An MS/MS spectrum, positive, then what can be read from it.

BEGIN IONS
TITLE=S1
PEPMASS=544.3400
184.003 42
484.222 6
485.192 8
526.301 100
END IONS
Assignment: Composition C28H51NO7P+; not identified further. This scan alone may not settle the call. Eluted at 424 s.

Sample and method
Sample origin: Homo sapiens
MS platform: LTQ Velos ETD
Clinical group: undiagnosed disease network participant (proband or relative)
Method: LC-MS/MS lipidomics positive mode
Material: blood plasma
Data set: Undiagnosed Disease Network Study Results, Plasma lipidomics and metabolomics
